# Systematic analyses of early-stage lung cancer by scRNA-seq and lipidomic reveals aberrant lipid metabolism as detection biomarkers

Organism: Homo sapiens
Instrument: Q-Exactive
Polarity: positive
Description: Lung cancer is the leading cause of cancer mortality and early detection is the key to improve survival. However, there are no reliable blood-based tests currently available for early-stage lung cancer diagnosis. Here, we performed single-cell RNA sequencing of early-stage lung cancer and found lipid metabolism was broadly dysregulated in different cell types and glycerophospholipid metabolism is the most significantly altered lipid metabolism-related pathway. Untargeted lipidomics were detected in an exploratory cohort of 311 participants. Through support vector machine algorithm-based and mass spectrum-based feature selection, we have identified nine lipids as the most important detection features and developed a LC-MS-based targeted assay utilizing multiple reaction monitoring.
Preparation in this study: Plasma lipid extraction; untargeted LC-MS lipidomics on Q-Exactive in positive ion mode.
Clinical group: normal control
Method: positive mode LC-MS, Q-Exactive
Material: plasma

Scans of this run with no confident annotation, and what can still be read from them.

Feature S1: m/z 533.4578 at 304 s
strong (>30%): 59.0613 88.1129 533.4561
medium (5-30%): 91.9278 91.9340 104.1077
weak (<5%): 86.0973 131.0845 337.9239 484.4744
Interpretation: Best ion formula, uncertain: C32H62NaO4+. This ion alone may not settle the call. Much of the strong signal is not assigned to this ion.

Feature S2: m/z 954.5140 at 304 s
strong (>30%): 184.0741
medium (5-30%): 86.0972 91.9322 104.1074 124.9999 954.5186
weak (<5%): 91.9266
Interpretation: By mass alone: 104.1074 C5H14NO+, 86.0972 C5H12N+. Formula: undetermined. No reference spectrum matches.

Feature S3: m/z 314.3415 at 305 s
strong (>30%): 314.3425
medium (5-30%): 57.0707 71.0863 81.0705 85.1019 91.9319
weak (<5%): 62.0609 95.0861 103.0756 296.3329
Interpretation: Mass differences fit H2O to 296.3329. Best ion formula, uncertain: C20H44NO+. (p = 0.60)

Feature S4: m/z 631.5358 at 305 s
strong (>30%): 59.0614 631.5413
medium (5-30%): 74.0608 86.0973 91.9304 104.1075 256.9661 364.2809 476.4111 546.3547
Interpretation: By mass alone: 104.1075 C5H14NO+, 86.0973 C5H12N+, 74.0608 C3H8NO+, 59.0614 C2H7N2+. Formula: undetermined. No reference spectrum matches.

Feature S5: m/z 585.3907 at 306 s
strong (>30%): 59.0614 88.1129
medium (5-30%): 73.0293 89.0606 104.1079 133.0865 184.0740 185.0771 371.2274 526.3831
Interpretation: By mass alone: 104.1079 C5H14NO+, 89.0606 C4H9O2+, 88.1129 C5H14N+, 73.0293 C3H5O2+, 59.0614 C2H7N2+. Formula: undetermined. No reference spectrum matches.

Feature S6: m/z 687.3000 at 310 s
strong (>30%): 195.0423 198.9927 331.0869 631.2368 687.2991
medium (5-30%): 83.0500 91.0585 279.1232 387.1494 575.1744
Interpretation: Formula: undetermined. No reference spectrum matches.

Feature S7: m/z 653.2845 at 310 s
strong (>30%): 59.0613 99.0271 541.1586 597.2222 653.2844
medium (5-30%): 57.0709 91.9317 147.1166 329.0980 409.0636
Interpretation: Mass differences fit C4H8 to 597.2222. By mass alone: 59.0613 C2H7N2+, 57.0709 C4H9+. Formula: undetermined. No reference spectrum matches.

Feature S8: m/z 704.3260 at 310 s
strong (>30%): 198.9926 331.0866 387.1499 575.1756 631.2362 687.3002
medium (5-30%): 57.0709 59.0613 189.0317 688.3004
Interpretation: Mass differences fit NH3 to 687.3002. Ranked ion formulas (unconfirmed): C38H44F2N5O6+ 0.84. Assuming C38H44F2N5O6+: assigned ions: 688.3004 C37H40F2N5O6+, 687.3002 C38H41F2N4O6+, 631.2362 C34H33F2N4O6+, 575.1756 C30H25F2N4O6+, 59.0613 C2H7N2+, 57.0709 C4H9+. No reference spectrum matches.

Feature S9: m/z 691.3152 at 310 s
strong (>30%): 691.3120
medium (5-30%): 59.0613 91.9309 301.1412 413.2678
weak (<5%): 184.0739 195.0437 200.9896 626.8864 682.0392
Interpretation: By mass alone: 59.0613 C2H7N2+. Formula: undetermined. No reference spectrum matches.

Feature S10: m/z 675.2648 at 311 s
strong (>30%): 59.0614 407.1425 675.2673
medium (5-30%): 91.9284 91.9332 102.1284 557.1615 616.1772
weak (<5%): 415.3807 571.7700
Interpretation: By mass alone: 102.1284 C6H16N+, 59.0614 C2H7N2+. Formula: undetermined. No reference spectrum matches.

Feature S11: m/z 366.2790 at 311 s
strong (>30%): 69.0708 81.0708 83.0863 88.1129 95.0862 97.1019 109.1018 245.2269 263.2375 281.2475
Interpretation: Best ion formula, uncertain: C19H41ClNO3+. This ion alone may not settle the call. (p = 0.82)

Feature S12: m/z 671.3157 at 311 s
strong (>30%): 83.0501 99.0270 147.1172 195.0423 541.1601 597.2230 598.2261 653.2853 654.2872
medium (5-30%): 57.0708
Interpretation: By mass alone: 147.1172 C11H15+, 83.0501 C5H7O+, 57.0708 C4H9+. Formula: undetermined. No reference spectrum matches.

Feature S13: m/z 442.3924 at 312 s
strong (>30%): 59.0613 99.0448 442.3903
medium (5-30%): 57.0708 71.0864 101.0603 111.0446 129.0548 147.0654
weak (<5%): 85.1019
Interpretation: By mass alone: 71.0864 C5H11+, 59.0613 C2H7N2+, 57.0708 C4H9+. Formula: undetermined. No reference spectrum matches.

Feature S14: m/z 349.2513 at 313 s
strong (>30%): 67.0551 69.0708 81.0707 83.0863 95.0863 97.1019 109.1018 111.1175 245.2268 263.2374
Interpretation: C19H38ClO3+; most likely C19H37ClO3 as [M+H]+. No structure assigned. This ion alone may not settle the call. (p = 0.85)

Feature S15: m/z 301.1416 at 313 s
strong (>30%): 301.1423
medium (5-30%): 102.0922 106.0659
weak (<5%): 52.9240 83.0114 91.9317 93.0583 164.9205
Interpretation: By mass alone: 106.0659 C7H8N+. Formula: undetermined. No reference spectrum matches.

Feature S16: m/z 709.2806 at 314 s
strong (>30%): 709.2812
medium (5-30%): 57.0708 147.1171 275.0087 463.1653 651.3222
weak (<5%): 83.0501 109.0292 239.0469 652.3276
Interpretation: By mass alone: 147.1171 C11H15+, 83.0501 C5H7O+, 57.0708 C4H9+. Formula: undetermined. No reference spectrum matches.

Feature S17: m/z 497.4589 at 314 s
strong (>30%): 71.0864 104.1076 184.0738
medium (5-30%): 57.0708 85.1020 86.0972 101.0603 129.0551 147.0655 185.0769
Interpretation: By mass alone: 104.1076 C5H14NO+, 86.0972 C5H12N+, 85.1020 C6H13+, 71.0864 C5H11+, 57.0708 C4H9+. Formula: undetermined. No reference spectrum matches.

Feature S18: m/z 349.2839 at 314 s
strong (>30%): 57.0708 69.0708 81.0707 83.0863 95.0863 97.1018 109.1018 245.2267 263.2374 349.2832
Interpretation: C19H38N2NaO2+; most likely C19H38N2O2 as [M+Na]+. No structure assigned. This ion alone may not settle the call. (p = 0.77)

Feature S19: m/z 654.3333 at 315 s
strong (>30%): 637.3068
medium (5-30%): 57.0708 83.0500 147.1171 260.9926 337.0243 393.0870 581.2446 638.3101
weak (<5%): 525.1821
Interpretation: Fragments: 637.3068 C33H51O8P2+, 393.0870 C15H23O8P2+, 147.1171 C11H15+, 57.0708 C4H9+. [M+NH4]+ of C33H50O8P2; best candidate, uncertain: CC(C)(C)c1ccc(OP2(=O)OCC3(CO2)COP(=O)(Oc2ccc(C(C)(C)C)cc2C(C)(C)C)OC3)c(C(C)(C)C)c1. (p = 0.63).
Possible structures for C33H50O8P2 [M+NH4]+ (probability): CC(C)(C)c1ccc(OP2(=O)OCC3(CO2)COP(=O)(Oc2ccc(C(C)(C)C)cc2C(C)(C)C)OC3)c(C(C)(C)C)c1, p=63% | other, p=37%

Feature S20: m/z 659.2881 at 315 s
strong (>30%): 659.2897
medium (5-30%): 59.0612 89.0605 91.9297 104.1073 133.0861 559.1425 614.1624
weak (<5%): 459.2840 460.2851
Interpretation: Best ion formula, uncertain: C33H50NaO8P2+. This ion alone may not settle the call.

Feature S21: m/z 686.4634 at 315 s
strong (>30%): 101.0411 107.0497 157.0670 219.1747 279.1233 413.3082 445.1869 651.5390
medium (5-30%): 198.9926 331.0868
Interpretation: Peaks explained: 445.1869 C24H29O8+, 413.3082 C27H41O3+, 279.1233 C15H19O5+, 219.1747 C15H23O+, 107.0497 C7H7O+. C40H64NO8+; most likely C40H60O8 as [M+NH4]+. No structure assigned. (p = 0.83).
Possible structures for C40H60O8 [M+NH4]+ (probability): CC(C)(C)c1cc(CCC(=O)OCC2(COC(=O)CCc3cc(C(C)(C)C)c(O)c(C(C)(C)C)c3)COCOC2)cc(C(C)(C)C)c1O (in silico), p=15% | CC(COC=O)(COC(=O)CCc1cc(C(C)(C)C)c(O)c(C(C)(C)C)c1)COC(=O)CCc1cc(C(C)(C)C)c(O)c(C(C)(C)C)c1, p=4% | other, p=81%

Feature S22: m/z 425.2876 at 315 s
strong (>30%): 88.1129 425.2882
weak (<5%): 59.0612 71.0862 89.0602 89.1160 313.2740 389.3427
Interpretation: By mass alone: 89.0602 C4H9O2+, 88.1129 C5H14N+, 59.0612 C2H7N2+. Formula: undetermined. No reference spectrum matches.

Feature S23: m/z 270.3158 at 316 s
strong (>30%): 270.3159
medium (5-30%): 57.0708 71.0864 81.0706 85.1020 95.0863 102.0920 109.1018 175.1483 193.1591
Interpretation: The ion is C18H40N+. A better scan would help confirm this. (p = 0.98)

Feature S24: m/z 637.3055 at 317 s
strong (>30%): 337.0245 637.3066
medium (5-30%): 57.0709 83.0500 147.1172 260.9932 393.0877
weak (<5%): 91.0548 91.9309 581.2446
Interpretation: Mass differences fit C4H8 to 581.2446. Best ion formula, uncertain: C23H46N6NaO13+. A better scan would help confirm this. (p = 0.68)

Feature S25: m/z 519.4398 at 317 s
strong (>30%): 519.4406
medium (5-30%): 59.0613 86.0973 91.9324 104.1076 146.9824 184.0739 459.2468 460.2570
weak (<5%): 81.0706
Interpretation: By mass alone: 104.1076 C5H14NO+, 86.0973 C5H12N+, 81.0706 C6H9+, 59.0613 C2H7N2+. Formula: undetermined. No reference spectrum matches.

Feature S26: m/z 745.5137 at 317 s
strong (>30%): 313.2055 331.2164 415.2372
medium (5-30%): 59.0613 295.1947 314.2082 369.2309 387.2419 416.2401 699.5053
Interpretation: By mass alone: 59.0613 C2H7N2+. Formula: undetermined. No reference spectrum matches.

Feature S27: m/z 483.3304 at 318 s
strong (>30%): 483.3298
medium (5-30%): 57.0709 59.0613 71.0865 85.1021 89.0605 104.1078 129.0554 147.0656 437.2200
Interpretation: By mass alone: 104.1078 C5H14NO+, 85.1021 C6H13+, 71.0865 C5H11+, 59.0613 C2H7N2+, 57.0709 C4H9+. Formula: undetermined. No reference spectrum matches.

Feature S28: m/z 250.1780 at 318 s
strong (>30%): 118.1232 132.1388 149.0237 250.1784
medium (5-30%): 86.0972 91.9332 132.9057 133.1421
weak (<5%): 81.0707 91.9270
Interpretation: [M+Na]+ of C13H25NO2; a weak lead is 13-aminotridec-8-enoic acid, NCCCCC=CCCCCCCC(=O)O or something close to it. This ion alone may not settle the call. (p = 0.56)

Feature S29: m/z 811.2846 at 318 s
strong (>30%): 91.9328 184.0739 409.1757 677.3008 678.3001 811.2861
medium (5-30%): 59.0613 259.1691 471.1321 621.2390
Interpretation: By mass alone: 59.0613 C2H7N2+. Formula: undetermined. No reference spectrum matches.

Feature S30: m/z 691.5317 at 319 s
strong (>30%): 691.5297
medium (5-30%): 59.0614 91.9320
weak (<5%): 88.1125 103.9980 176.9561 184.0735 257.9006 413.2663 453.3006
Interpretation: By mass alone: 88.1125 C5H14N+, 59.0614 C2H7N2+. Formula: undetermined. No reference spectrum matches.
